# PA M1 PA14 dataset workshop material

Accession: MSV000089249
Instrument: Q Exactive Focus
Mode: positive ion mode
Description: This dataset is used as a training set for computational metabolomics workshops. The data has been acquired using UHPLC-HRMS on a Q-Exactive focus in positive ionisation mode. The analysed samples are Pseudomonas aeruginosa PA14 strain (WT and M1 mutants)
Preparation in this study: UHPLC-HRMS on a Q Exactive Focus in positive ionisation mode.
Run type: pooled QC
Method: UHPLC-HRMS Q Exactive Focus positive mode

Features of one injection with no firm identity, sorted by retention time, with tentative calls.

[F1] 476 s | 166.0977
67.0300 4
83.0611 3
109.0763 2
111.0921 2
123.0921 3
124.0872 100 C6H10N3+
125.0715 8 C6H9N2O+
125.0824 39
125.1076 2
148.0870 2
149.0817 7
149.1074 2
166.0975 27 C8H12N3O+ precursor
Assignment: Ion C8H12N3O+, likely [M+H]+ of C8H11N3O; structure open.
Chance of each structure for C8H11N3O [M+H]+: N-(2,5-dimethylpyrimidin-4-yl)acetamide, CC(=O)Nc1nc(C)ncc1C (in silico), p=0.09; CC(=O)Nc1cnc(C)nc1C (in silico), p=0.04; CC(=O)Nc1nc(C)cnc1C (in silico), p=0.04; something else, p=0.83

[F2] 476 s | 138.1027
54.0347 4 C3H4N+
56.0504 28 C3H6N+
58.0659 5 C3H8N+
68.0502 2
69.0456 7 C3H5N2+
70.0295 9
70.0660 6 C4H8N+
80.0502 9 C5H6N+
81.0455 7 C4H5N2+
81.0578 1
82.0659 11 C5H8N+
83.0610 6 C4H7N2+
84.0563 1
93.0455 1
94.0656 6 C6H8N+
95.0610 15 C5H7N2+
96.0562 6 C4H6N3+
96.0813 1
97.0401 18
97.0766 36 C5H9N2+
98.0847 2
109.0766 1
111.0557 66
111.0922 5 C6H11N2+
120.0563 1
121.0763 31 C7H9N2+
123.0797 1
138.1026 100 C7H12N3+ precursor
Assignment: The ion is C7H12N3+.

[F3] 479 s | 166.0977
83.0611 3
107.0605 2
109.0764 2
123.0920 2
124.0871 100 C6H10N3+
125.0712 8 C6H9N2O+
125.0823 22
142.9672 2
149.0816 4
149.1073 2
166.0974 24 C8H12N3O+ precursor
Assignment: Ion C8H12N3O+, likely [M+H]+ of C8H11N3O; structure open.
Chance of each structure for C8H11N3O [M+H]+: N-(2,5-dimethylpyrimidin-4-yl)acetamide, CC(=O)Nc1nc(C)ncc1C (in silico), p=0.09; CC(=O)Nc1cnc(C)nc1C (in silico), p=0.04; CC(=O)Nc1nc(C)cnc1C (in silico), p=0.04; something else, p=0.83

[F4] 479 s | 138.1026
54.0347 2 C3H4N+
56.0504 25 C3H6N+
58.0660 5 C3H8N+
68.0501 4 C4H6N+
69.0456 6 C3H5N2+
70.0296 7
70.0659 6 C4H8N+
80.0503 8 C5H6N+
81.0455 5 C4H5N2+
81.0579 1
82.0528 1
82.0658 8 C5H8N+
83.0613 5 C4H7N2+
84.0562 1
94.0657 4 C6H8N+
95.0609 13 C5H7N2+
96.0561 6 C4H6N3+
96.0693 1
96.0812 3 C6H10N+
97.0401 14
97.0765 38 C5H9N2+
98.0842 4
109.0763 1
110.0716 1
111.0556 54
111.0922 6 C6H11N2+
121.0762 28 C7H9N2+
138.1025 100 C7H12N3+ precursor
Assignment: The ion is C7H12N3+.

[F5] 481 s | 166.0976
67.0300 2
83.0612 2
120.0809 2
123.0918 2
124.0870 100 C6H10N3+
125.0711 8 C6H9N2O+
125.0822 23
125.1072 2
148.0868 1
149.0813 4
149.1073 1
166.0971 26 C8H12N3O+ precursor
Assignment: Ion C8H12N3O+, likely [M+H]+ of C8H11N3O; structure open.
Chance of each structure for C8H11N3O [M+H]+: N-(2,5-dimethylpyrimidin-4-yl)acetamide, CC(=O)Nc1nc(C)ncc1C (in silico), p=0.09; CC(=O)Nc1cnc(C)nc1C (in silico), p=0.04; CC(=O)Nc1nc(C)cnc1C (in silico), p=0.04; something else, p=0.83

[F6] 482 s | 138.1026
54.0346 2
56.0504 21 C3H6N+
58.0661 6 C3H8N+
68.0500 2
69.0454 5 C3H5N2+
69.0996 1
70.0298 6
70.0660 6 C4H8N+
80.0503 8 C5H6N+
81.0455 8 C4H5N2+
82.0659 11 C5H8N+
83.0610 5 C4H7N2+
84.0562 1
94.0656 5 C6H8N+
95.0609 12 C5H7N2+
96.0559 3 C4H6N3+
96.0691 1
96.0810 1
97.0403 14
97.0766 34 C5H9N2+
98.0841 3
111.0557 50
111.0918 4 C6H11N2+
121.0764 28 C7H9N2+
138.1026 100 C7H12N3+ precursor
Assignment: The ion is C7H12N3+.

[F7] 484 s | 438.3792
57.0706 3
59.9947 3
82.0367 3
89.0604 100
133.0861 52
151.0972 3
177.1122 7
194.2230 4
239.1489 87 C10H23O6+
254.8123 4
383.0989 6
383.1431 15
383.1874 6
420.1301 4
421.3502 13
Assignment: Ion C23H52NO6+, likely [M+NH4]+ of C23H48O6; structure open. Likely class: Organooxygen compounds.
Chance of each structure for C23H48O6 [M+NH4]+: 2-[2-[2-[2-(2-tridecoxyethoxy)ethoxy]ethoxy]ethoxy]ethanol, CCCCCCCCCCCCCOCCOCCOCCOCCOCCO, p=0.13; CCCCCCCCCCCC(C)OCCOCCOCCOCCOCCO (in silico), p=0.08; CCCCCCCC(CCCCC)OCCOCCOCCOCCOCCO, p=0.03; something else, p=0.76

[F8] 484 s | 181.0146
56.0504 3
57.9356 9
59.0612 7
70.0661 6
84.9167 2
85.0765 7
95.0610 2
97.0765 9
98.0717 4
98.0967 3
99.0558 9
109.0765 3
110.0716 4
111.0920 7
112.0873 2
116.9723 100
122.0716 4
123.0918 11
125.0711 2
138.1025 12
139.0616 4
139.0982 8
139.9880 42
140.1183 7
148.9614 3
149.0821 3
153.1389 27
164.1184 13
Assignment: Likely inorganic or metal-containing ion.

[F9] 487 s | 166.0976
67.0299 2
83.0610 2
109.0764 2
111.0919 1
123.0916 2
124.0870 100 C6H10N3+
125.0712 7 C6H9N2O+
125.0822 26
149.0810 5
149.1073 2
166.0970 25 C8H12N3O+ precursor
Assignment: Ion C8H12N3O+, likely [M+H]+ of C8H11N3O; structure open.
Chance of each structure for C8H11N3O [M+H]+: N-(2,5-dimethylpyrimidin-4-yl)acetamide, CC(=O)Nc1nc(C)ncc1C (in silico), p=0.09; CC(=O)Nc1cnc(C)nc1C (in silico), p=0.04; CC(=O)Nc1nc(C)cnc1C (in silico), p=0.04; something else, p=0.83

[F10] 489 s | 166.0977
67.0300 2
83.0611 2
97.0764 1
107.0607 2
123.0919 2
124.0871 100 C6H10N3+
125.0712 7 C6H9N2O+
125.0823 22
125.1067 1
149.0813 4
149.1075 2
166.0972 24 C8H12N3O+ precursor
Assignment: Ion C8H12N3O+, likely [M+H]+ of C8H11N3O; structure open.
Chance of each structure for C8H11N3O [M+H]+: N-(2,5-dimethylpyrimidin-4-yl)acetamide, CC(=O)Nc1nc(C)ncc1C (in silico), p=0.09; CC(=O)Nc1cnc(C)nc1C (in silico), p=0.04; CC(=O)Nc1nc(C)cnc1C (in silico), p=0.04; something else, p=0.83

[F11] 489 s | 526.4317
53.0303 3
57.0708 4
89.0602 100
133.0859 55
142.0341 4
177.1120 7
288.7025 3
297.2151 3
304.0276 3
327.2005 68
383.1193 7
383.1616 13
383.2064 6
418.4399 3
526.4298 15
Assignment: Ion C27H60NO8+, likely [M+NH4]+ of C27H56O8; structure open. Likely class: Organooxygen compounds. This scan alone may not settle the call.

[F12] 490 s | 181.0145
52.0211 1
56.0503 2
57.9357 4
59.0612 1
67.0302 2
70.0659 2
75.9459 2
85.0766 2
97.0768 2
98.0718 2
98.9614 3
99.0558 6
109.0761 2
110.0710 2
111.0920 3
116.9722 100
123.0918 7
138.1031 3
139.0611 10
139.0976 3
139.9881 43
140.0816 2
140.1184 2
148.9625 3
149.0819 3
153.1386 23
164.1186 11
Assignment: Likely inorganic or metal-containing ion.

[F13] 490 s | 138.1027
54.0346 2 C3H4N+
56.0379 3
56.0504 24 C3H6N+
58.0660 5 C3H8N+
68.0502 4 C4H6N+
69.0455 7 C3H5N2+
70.0295 6
70.0660 6 C4H8N+
80.0502 8 C5H6N+
81.0454 6 C4H5N2+
81.0578 1
82.0531 2
82.0658 9 C5H8N+
83.0611 5 C4H7N2+
84.0561 1
94.0658 4 C6H8N+
95.0610 12 C5H7N2+
96.0561 5 C4H6N3+
96.0813 1
97.0402 14
97.0765 41 C5H9N2+
98.0480 1
98.0842 3
110.0715 2 C5H8N3+
111.0556 42
111.0920 5 C6H11N2+
121.0763 28 C7H9N2+
138.1025 100 C7H12N3+ precursor
Assignment: The ion is C7H12N3+.

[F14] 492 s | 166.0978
67.0299 3
83.0609 3
123.0752 2
123.0919 2
124.0871 100 C6H10N3+
125.0713 7 C6H9N2O+
125.0823 34
149.0817 6
166.0974 24 C8H12N3O+ precursor
Assignment: Ion C8H12N3O+, likely [M+H]+ of C8H11N3O; structure open.
Chance of each structure for C8H11N3O [M+H]+: N-(2,5-dimethylpyrimidin-4-yl)acetamide, CC(=O)Nc1nc(C)ncc1C (in silico), p=0.09; CC(=O)Nc1cnc(C)nc1C (in silico), p=0.04; CC(=O)Nc1nc(C)cnc1C (in silico), p=0.04; something else, p=0.83

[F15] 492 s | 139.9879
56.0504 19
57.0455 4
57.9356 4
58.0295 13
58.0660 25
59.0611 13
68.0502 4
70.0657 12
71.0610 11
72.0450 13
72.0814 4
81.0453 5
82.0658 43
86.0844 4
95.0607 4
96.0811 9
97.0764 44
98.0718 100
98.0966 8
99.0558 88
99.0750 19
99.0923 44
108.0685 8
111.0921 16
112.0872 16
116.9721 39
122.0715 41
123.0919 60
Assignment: No formula scored well. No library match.

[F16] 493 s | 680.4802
55.9411 1
57.0708 16 C4H9+
108.8460 1
116.8898 1
175.8822 1
221.0694 1
251.0469 2
327.0775 27
383.1394 49
383.1835 3
439.2031 45 C26H32O4P+
495.2652 77 C30H40O4P+
551.3280 37 C34H48O4P+
607.3921 30 C38H56O4P+
663.4530 100 C42H64O4P+
Assignment: [M+NH4]+ of C42H63O4P, probably Tris(2,4-di-tert-butylphenyl)phosphate, CC(C)(C)c1ccc(OP(=O)(Oc2ccc(C(C)(C)C)cc2C(C)(C)C)Oc2ccc(C(C)(C)C)cc2C(C)(C)C)c(C(C)(C)C)c1. Likely class: Organic phosphoric acids and derivatives.
Chance of each structure for C42H63O4P [M+NH4]+: Tris(2,4-di-tert-butylphenyl)phosphate, CC(C)(C)c1ccc(OP(=O)(Oc2ccc(C(C)(C)C)cc2C(C)(C)C)Oc2ccc(C(C)(C)C)cc2C(C)(C)C)c(C(C)(C)C)c1, p=0.83; something else, p=0.17

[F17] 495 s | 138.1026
54.0346 3 C3H4N+
55.0300 1
56.0503 20 C3H6N+
58.0659 5 C3H8N+
68.0501 3 C4H6N+
69.0455 5 C3H5N2+
70.0295 4
70.0659 7 C4H8N+
80.0501 8 C5H6N+
81.0454 5 C4H5N2+
81.0580 1
82.0658 8 C5H8N+
83.0609 5 C4H7N2+
84.0562 2 C3H6N3+
85.0765 1
94.0656 4 C6H8N+
95.0608 13 C5H7N2+
96.0563 4 C4H6N3+
96.0812 3 C6H10N+
97.0400 12
97.0765 38 C5H9N2+
98.0844 4
109.0762 1
110.0719 1
111.0556 39
111.0917 6 C6H11N2+
121.0761 30 C7H9N2+
138.1024 100 C7H12N3+ precursor
Assignment: The ion is C7H12N3+.

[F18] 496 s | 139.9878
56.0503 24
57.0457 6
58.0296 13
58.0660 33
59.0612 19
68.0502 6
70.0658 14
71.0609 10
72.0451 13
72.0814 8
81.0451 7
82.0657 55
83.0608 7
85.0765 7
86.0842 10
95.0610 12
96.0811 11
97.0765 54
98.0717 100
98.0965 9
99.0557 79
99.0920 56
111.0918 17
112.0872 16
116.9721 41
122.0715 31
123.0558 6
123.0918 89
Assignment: Likely inorganic or metal-containing ion. This scan alone may not settle the call.

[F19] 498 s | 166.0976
67.0299 2
83.0610 2
109.0764 1
123.0919 2
124.0871 100 C6H10N3+
125.0712 8 C6H9N2O+
125.0823 15
125.0908 2
142.9674 1
149.0807 3
149.1073 2
166.0973 27 C8H12N3O+ precursor
Assignment: Ion C8H12N3O+, likely [M+H]+ of C8H11N3O; structure open.
Chance of each structure for C8H11N3O [M+H]+: N-(2,5-dimethylpyrimidin-4-yl)acetamide, CC(=O)Nc1nc(C)ncc1C (in silico), p=0.09; CC(=O)Nc1cnc(C)nc1C (in silico), p=0.04; CC(=O)Nc1nc(C)cnc1C (in silico), p=0.04; something else, p=0.83
